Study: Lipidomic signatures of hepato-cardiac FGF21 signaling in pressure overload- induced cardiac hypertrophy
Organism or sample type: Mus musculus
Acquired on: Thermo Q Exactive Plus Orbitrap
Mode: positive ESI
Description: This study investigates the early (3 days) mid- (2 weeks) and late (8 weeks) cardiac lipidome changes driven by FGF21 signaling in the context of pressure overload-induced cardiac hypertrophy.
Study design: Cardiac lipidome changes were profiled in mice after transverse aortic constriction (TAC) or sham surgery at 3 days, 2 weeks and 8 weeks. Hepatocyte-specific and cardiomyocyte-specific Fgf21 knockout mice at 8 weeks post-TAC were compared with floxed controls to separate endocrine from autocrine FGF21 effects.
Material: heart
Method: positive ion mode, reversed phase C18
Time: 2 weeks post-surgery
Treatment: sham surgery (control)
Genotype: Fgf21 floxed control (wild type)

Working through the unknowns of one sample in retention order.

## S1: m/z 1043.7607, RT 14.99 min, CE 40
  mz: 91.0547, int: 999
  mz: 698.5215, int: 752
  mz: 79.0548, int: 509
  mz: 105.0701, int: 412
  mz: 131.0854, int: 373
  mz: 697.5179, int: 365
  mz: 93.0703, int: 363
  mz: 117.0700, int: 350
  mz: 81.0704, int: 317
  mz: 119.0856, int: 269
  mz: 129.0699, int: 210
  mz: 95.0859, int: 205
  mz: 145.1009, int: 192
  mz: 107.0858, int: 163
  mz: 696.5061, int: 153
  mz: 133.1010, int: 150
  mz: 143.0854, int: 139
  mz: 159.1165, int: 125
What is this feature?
Small ions: 145.1009 C11H13+, 143.0854 C11H11+, 133.1010 C10H13+, 131.0854 C10H11+, 129.0699 C10H9+, 119.0856 C9H11+, 117.0700 C9H9+, 107.0858 C8H11+, 105.0701 C8H9+, 95.0859 C7H11+, 93.0703 C7H9+, 91.0547 C7H7+, 81.0704 C6H9+, 79.0548 C6H7+. The spectrum may be mixed.

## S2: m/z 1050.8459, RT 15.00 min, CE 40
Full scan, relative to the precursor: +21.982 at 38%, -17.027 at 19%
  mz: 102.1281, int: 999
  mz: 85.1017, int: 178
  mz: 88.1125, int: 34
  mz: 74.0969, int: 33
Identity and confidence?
Small ions: 102.1281 C6H16N+, 85.1017 C6H13+.

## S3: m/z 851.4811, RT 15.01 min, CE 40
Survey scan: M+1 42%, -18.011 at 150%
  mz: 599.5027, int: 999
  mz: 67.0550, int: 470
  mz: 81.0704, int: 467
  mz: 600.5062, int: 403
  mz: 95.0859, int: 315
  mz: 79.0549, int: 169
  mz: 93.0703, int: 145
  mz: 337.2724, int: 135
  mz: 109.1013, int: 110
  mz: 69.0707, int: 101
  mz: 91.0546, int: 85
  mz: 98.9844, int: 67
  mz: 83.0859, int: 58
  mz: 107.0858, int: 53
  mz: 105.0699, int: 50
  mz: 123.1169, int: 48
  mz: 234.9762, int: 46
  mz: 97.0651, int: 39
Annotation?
Small ions: 109.1013 C8H13+, 107.0858 C8H11+, 105.0699 C8H9+, 95.0859 C7H11+, 93.0703 C7H9+, 91.0546 C7H7+, 83.0859 C6H11+, 81.0704 C6H9+, 79.0549 C6H7+, 69.0707 C5H9+, 67.0550 C5H7+.

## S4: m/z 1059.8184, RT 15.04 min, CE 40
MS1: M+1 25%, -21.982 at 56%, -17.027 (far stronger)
  mz: 652.5381, int: 999
  mz: 651.5339, int: 448
  mz: 310.3110, int: 416 = C20H40NO+
  mz: 81.0706, int: 295 = C6H9+
  mz: 91.0547, int: 284 = C7H7+
  mz: 311.3132, int: 190
  mz: 95.0860, int: 149 = C7H11+
  mz: 79.0548, int: 149 = C6H7+
  mz: 88.1123, int: 131 = C5H14N+
  mz: 604.5327, int: 130 = C38H70NO4+
  mz: 665.6652, int: 107 = C47H85O+
  mz: 93.0704, int: 102 = C7H9+
  mz: 303.1421, int: 98
What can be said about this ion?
Ion formula probably C69H107N2O6+. Another ion of the same compound would help confirm this. Confidence 0.83.

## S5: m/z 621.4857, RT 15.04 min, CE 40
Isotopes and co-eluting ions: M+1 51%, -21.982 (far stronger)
  mz: 621.4870, int: 999 = C41H65O4+ precursor
  mz: 67.0551, int: 893 = C5H7+
  mz: 91.0549, int: 877 = C7H7+
  mz: 93.0703, int: 725 = C7H9+
  mz: 79.0550, int: 674 = C6H7+
  mz: 81.0705, int: 673 = C6H9+
  mz: 95.0861, int: 549 = C7H11+
  mz: 69.0707, int: 527 = C5H9+
  mz: 55.0551, int: 474 = C4H7+
  mz: 105.0701, int: 361 = C8H9+
  mz: 131.0857, int: 337 = C10H11+
  mz: 119.0854, int: 288 = C9H11+
  mz: 107.0859, int: 287 = C8H11+
  mz: 117.0698, int: 259 = C9H9+
  mz: 121.1013, int: 250 = C9H13+
  mz: 83.0861, int: 240 = C6H11+
  mz: 135.1168, int: 200 = C10H15+
  mz: 88.1126, int: 198
Best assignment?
Ion formula probably C41H65O4+.

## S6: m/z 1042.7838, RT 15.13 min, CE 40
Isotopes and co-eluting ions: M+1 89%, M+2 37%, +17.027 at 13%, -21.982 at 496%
  mz: 91.0547, int: 999 = C7H7+
  mz: 697.5178, int: 831 = C47H69O4+
  mz: 79.0549, int: 495 = C6H7+
  mz: 105.0702, int: 424 = C8H9+
  mz: 695.5025, int: 404 = C47H67O4+
  mz: 93.0704, int: 390 = C7H9+
  mz: 117.0701, int: 346 = C9H9+
  mz: 131.0854, int: 330 = C10H11+
  mz: 81.0704, int: 314 = C6H9+
  mz: 119.0857, int: 269 = C9H11+
  mz: 129.0697, int: 224 = C10H9+
  mz: 145.1012, int: 200 = C11H13+
  mz: 95.0860, int: 187 = C7H11+
  mz: 133.1012, int: 170 = C10H13+
  mz: 107.0857, int: 143 = C8H11+
  mz: 143.0855, int: 133 = C11H11+
  mz: 121.1016, int: 122 = C9H13+
  mz: 88.1127, int: 121
What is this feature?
Ion C69H104NO6+, likely [M+NH4]+ of C69H100O6; structure open. Likely class: Glycerolipids. Confidence 0.86.

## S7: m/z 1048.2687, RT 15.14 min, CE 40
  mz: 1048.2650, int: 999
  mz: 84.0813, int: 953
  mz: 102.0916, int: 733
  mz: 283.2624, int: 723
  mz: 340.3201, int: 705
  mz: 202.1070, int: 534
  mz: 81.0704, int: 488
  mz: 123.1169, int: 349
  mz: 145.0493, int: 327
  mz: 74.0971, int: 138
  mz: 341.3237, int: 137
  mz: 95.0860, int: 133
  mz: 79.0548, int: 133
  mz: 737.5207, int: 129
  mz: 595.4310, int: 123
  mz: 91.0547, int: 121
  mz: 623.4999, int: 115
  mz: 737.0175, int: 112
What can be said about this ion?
Small ions: 123.1169 C9H15+, 95.0860 C7H11+, 91.0547 C7H7+, 84.0813 C5H10N+, 81.0704 C6H9+, 79.0548 C6H7+, 74.0971 C4H12N+. The spectrum may be mixed.

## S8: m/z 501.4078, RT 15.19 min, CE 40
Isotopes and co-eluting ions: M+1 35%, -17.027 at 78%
  mz: 88.1126, int: 999 = C5H14N+
  mz: 102.1281, int: 427 = C6H16N+
  mz: 60.0815, int: 58 = C3H10N+
  mz: 59.0612, int: 55 = C2H7N2+
  mz: 464.9461, int: 31
Best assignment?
Ion formula probably C24H57N2O8+. Another ion of the same compound would help confirm this. Confidence 0.55.

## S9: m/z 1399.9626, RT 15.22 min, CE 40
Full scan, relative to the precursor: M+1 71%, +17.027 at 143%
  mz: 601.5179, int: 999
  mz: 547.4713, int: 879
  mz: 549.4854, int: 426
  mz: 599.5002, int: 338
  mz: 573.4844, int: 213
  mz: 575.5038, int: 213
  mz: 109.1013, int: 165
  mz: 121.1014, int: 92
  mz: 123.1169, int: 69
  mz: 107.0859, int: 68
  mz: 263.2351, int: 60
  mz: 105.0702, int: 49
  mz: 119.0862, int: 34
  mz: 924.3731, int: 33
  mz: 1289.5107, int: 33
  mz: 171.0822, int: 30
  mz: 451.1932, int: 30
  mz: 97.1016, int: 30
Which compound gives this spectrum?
The ion is C77H141O17P2+. Some main peaks are unassigned, so the spectrum may be mixed.

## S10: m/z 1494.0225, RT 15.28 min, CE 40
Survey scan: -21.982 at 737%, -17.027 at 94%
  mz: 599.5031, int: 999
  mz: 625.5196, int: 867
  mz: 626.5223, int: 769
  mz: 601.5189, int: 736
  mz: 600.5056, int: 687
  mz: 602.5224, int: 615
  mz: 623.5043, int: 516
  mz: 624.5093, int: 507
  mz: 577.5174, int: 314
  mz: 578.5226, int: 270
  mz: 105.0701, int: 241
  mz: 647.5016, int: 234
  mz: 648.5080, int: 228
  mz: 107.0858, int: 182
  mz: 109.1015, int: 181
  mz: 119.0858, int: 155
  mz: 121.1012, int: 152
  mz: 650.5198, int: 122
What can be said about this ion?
Ion formula probably C83H148NO17P2+. The selected precursor is its M+1 isotope peak.

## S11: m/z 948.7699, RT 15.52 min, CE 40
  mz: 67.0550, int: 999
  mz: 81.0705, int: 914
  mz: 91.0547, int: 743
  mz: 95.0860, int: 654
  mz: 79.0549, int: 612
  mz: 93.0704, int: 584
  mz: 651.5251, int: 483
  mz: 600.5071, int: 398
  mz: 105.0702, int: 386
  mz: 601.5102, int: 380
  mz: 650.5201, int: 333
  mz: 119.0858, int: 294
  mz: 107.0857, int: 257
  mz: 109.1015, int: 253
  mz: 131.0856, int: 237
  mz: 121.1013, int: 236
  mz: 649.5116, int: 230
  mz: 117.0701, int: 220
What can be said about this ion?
Small ions: 131.0856 C10H11+, 121.1013 C9H13+, 119.0858 C9H11+, 117.0701 C9H9+, 109.1015 C8H13+, 107.0857 C8H11+, 105.0702 C8H9+, 95.0860 C7H11+, 93.0704 C7H9+, 91.0547 C7H7+, 81.0705 C6H9+, 79.0549 C6H7+, 67.0550 C5H7+. The spectrum may be mixed.

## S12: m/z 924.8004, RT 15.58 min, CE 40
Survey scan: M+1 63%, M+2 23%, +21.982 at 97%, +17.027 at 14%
  mz: 81.0705, int: 999 = C6H9+
  mz: 79.0549, int: 801 = C6H7+
  mz: 74.0970, int: 784
  mz: 67.0550, int: 719 = C5H7+
  mz: 95.0859, int: 656 = C7H11+
  mz: 93.0703, int: 471 = C7H9+
  mz: 626.5276, int: 399 = C41H70O4+•
  mz: 91.0547, int: 398 = C7H7+
  mz: 69.0705, int: 385 = C5H9+
  mz: 195.9932, int: 304
  mz: 232.0425, int: 288
What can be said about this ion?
Ion formula probably C59H106NO6+. Confidence 0.80.

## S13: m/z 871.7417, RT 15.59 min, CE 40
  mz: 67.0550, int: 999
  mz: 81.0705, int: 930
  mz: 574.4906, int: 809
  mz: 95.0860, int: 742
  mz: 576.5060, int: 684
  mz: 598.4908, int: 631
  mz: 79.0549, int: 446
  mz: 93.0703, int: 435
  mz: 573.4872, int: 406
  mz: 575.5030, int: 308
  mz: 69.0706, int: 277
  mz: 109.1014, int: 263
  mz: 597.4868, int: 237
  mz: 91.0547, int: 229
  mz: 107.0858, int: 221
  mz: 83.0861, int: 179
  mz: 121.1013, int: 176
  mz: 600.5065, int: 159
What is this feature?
Small ions: 121.1013 C9H13+, 109.1014 C8H13+, 107.0858 C8H11+, 95.0860 C7H11+, 93.0703 C7H9+, 91.0547 C7H7+, 83.0861 C6H11+, 81.0705 C6H9+, 79.0549 C6H7+, 69.0706 C5H9+, 67.0550 C5H7+. The spectrum may be mixed.

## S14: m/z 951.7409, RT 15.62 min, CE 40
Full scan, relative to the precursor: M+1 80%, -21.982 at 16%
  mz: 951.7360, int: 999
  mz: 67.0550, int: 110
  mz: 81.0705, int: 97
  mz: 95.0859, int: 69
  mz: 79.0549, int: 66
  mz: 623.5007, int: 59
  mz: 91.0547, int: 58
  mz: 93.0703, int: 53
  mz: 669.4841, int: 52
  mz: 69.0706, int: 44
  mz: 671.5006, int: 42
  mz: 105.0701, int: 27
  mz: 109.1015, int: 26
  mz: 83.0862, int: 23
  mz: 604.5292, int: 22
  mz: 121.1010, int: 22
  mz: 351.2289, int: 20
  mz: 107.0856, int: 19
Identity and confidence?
Small ions: 121.1010 C9H13+, 109.1015 C8H13+, 107.0856 C8H11+, 105.0701 C8H9+, 95.0859 C7H11+, 93.0703 C7H9+, 91.0547 C7H7+, 83.0862 C6H11+, 81.0705 C6H9+, 79.0549 C6H7+, 69.0706 C5H9+, 67.0550 C5H7+.

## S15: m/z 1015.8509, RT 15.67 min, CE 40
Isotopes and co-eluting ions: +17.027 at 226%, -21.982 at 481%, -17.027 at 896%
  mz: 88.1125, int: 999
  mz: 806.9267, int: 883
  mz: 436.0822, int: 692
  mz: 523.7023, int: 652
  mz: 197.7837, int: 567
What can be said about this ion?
Ion formula probably C66H112NO6+. The selected precursor is its M+1 isotope peak.

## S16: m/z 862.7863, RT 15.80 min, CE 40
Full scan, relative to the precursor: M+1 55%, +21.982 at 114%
  mz: 60.0816, int: 999 = C3H10N+
What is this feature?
Ion formula probably C54H104NO6+. Confidence 0.77.

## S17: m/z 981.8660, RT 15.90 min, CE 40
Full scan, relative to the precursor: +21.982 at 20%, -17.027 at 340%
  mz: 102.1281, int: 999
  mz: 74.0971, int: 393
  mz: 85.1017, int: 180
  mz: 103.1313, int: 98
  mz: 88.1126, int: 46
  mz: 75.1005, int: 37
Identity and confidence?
The ion is C63H114NO6+. The selected precursor is its M+1 isotope peak. Confidence 0.92.

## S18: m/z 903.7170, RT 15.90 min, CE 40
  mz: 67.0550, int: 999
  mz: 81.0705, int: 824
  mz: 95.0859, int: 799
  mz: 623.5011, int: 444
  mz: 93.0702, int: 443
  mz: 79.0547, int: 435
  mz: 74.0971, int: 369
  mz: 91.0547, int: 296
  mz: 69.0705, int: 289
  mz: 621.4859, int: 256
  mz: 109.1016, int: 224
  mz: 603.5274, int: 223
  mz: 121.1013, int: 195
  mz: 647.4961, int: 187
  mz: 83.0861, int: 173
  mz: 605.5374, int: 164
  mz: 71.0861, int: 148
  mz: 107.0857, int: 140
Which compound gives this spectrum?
Small ions: 121.1013 C9H13+, 109.1016 C8H13+, 107.0857 C8H11+, 95.0859 C7H11+, 93.0702 C7H9+, 91.0547 C7H7+, 83.0861 C6H11+, 81.0705 C6H9+, 79.0547 C6H7+, 74.0971 C4H12N+, 71.0861 C5H11+, 69.0705 C5H9+, 67.0550 C5H7+. The spectrum may be mixed.

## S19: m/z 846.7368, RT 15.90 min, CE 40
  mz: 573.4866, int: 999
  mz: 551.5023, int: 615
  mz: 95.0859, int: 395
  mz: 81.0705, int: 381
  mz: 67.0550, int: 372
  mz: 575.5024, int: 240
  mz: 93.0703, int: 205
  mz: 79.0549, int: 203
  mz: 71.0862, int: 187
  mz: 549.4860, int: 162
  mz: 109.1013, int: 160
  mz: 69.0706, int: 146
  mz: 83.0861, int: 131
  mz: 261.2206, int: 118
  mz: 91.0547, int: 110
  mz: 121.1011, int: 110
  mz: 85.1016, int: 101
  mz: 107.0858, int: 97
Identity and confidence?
Small ions: 121.1011 C9H13+, 109.1013 C8H13+, 107.0858 C8H11+, 95.0859 C7H11+, 93.0703 C7H9+, 91.0547 C7H7+, 85.1016 C6H13+, 83.0861 C6H11+, 81.0705 C6H9+, 79.0549 C6H7+, 71.0862 C5H11+, 69.0706 C5H9+, 67.0550 C5H7+. The spectrum may be mixed.

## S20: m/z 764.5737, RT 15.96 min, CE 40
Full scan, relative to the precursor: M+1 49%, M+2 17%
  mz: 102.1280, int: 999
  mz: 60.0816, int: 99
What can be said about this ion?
Small ions: 102.1280 C6H16N+, 60.0816 C3H10N+.

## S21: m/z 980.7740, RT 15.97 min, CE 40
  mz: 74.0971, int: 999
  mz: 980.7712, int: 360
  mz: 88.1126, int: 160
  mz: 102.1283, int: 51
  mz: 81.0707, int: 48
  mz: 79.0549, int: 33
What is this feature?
The ion is C63H104NaO6+. The selected precursor is its M+1 isotope peak. The spectrum may be mixed.

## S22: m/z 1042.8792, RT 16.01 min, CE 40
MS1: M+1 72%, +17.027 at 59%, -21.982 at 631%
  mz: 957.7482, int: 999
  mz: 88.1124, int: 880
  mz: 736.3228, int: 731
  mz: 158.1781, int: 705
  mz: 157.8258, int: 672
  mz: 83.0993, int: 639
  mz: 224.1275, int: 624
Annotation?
Ion formula probably C68H116NO6+. This scan alone may not settle the call. Some main peaks are unassigned, so the spectrum may be mixed.

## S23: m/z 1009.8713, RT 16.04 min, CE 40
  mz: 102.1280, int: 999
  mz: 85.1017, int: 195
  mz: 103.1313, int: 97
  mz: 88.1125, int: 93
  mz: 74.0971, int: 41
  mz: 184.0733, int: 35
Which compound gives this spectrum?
Small ions: 102.1280 C6H16N+, 88.1125 C5H14N+, 85.1017 C6H13+. The spectrum may be mixed.

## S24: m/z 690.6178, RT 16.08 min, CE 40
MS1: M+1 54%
  mz: 369.3506, int: 999 = C27H45+
  mz: 102.1279, int: 288
  mz: 88.1124, int: 268
  mz: 95.0858, int: 244 = C7H11+
  mz: 147.1165, int: 243 = C11H15+
  mz: 81.0703, int: 230 = C6H9+
  mz: 109.1014, int: 187 = C8H13+
  mz: 67.0548, int: 175 = C5H7+
  mz: 161.1320, int: 161 = C12H17+
  mz: 93.0702, int: 142 = C7H9+
  mz: 575.4987, int: 138
  mz: 119.0858, int: 132 = C9H11+
  mz: 105.0701, int: 125 = C8H9+
  mz: 133.1012, int: 123 = C10H13+
  mz: 55.0550, int: 117 = C4H7+
  mz: 69.0705, int: 117 = C5H9+
  mz: 135.1166, int: 107 = C10H15+
  mz: 83.0859, int: 102 = C6H11+
Best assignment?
Ion formula probably C47H80NO2+. Confidence 0.80.

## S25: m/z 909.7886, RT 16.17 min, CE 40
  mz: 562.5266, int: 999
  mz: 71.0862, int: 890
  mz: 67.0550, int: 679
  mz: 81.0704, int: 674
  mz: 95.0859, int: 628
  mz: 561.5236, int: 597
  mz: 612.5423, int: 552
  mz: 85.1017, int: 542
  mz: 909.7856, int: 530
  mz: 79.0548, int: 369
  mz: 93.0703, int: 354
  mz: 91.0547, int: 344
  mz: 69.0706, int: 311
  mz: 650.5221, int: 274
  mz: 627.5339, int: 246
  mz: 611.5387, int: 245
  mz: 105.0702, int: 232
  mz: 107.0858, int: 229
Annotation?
Small ions: 107.0858 C8H11+, 105.0702 C8H9+, 95.0859 C7H11+, 93.0703 C7H9+, 91.0547 C7H7+, 85.1017 C6H13+, 81.0704 C6H9+, 79.0548 C6H7+, 71.0862 C5H11+, 69.0706 C5H9+, 67.0550 C5H7+. The spectrum may be mixed.
